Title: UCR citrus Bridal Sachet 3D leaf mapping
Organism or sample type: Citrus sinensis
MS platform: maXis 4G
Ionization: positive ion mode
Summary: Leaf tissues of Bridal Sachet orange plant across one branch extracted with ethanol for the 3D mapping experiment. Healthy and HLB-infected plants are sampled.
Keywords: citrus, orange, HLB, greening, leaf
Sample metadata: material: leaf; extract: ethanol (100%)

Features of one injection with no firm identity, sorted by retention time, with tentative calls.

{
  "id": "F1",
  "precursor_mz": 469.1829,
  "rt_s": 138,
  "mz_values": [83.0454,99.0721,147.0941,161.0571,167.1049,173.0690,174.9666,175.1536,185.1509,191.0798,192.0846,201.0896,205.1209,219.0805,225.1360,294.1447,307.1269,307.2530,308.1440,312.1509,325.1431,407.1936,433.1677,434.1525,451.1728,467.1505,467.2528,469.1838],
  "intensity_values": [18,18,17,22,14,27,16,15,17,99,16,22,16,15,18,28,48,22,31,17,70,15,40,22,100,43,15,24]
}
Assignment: Neutral losses: H2O to 451.1728, C6H10O5 to 307.1269. Peaks explained: 451.1728 C24H28NaO7+, 325.1431 C20H21O4+. Best ion formula, uncertain: C24H30NaO8+.

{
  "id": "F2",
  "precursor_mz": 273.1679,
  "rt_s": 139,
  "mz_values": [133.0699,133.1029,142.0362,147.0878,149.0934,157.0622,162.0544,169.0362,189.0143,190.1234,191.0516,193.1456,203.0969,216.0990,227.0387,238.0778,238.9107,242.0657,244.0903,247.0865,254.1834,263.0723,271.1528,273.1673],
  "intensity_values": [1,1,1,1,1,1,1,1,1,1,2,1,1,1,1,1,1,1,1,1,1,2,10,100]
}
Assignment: The ion is C12H26NaO5+. Another ion of the same compound would help confirm this.

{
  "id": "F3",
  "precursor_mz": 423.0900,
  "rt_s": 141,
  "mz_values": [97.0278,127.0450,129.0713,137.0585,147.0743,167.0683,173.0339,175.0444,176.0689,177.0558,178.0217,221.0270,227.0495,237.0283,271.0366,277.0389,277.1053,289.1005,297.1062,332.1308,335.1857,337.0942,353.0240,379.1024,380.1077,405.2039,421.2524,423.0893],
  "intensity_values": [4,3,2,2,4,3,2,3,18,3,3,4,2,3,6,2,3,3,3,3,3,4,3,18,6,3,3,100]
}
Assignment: Best ion formula, uncertain: C17H20NaO11+. This scan alone may not settle the call.

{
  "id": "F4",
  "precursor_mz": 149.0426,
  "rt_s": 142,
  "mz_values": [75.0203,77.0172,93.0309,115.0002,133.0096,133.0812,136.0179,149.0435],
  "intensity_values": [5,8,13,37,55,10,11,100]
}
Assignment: Best ion formula, uncertain: C4H6N4NaO+. This scan alone may not settle the call.

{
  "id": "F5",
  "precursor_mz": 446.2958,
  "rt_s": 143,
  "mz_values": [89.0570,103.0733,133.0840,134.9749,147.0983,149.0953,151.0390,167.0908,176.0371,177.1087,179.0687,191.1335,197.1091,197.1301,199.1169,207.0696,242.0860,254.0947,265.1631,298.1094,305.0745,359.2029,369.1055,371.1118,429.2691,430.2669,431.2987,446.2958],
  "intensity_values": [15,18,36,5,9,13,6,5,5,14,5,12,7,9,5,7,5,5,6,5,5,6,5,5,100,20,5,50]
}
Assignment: Neutral losses: NH3 to 429.2691. Ion C19H44NO10+, likely [M+NH4]+ of C19H40O10; structure open. This scan alone may not settle the call.
Candidates for C19H40O10 [M+NH4]+, with the chance of each: 0.42 nonaethylene glycol monomethyl ether, COCCOCCOCCOCCOCCOCCOCCOCCOCCO; 0.58 not listed

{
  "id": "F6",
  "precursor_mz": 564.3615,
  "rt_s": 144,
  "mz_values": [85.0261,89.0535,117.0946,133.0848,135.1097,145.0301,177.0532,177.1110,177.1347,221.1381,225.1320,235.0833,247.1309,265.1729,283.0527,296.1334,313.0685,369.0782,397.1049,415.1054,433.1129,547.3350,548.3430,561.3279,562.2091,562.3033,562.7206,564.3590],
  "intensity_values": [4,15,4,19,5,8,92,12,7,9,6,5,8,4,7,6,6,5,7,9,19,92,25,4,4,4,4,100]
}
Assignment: Neutral losses: NH3 to 547.3350. Tentatively dodecaethylene glycol, OCCOCCOCCOCCOCCOCCOCCOCCOCCOCCOCCOCCO (C24H50O13, [M+NH4]+). Likely class: Organooxygen compounds.
Candidates for C24H50O13 [M+NH4]+, with the chance of each: 0.68 dodecaethylene glycol, OCCOCCOCCOCCOCCOCCOCCOCCOCCOCCOCCOCCO; 0.32 not listed

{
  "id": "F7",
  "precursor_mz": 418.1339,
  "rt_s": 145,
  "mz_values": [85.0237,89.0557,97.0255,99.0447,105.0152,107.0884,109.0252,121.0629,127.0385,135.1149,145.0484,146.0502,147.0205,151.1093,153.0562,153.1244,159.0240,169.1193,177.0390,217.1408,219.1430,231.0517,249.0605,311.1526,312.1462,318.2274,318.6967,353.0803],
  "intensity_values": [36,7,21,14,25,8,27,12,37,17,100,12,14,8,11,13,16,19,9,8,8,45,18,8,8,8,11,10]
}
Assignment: Best ion formula, uncertain: C17H24NO11+. This scan alone may not settle the call.

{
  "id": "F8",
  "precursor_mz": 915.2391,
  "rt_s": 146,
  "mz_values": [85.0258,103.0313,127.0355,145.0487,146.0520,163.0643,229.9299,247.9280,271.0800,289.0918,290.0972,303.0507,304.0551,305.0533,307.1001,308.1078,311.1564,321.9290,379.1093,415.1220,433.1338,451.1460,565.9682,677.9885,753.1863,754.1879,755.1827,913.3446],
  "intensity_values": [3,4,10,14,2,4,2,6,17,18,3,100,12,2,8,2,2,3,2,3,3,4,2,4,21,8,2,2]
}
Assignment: Neutral losses: C6H10O5 to 753.1863. Best ion formula, uncertain: C39H47O25+.
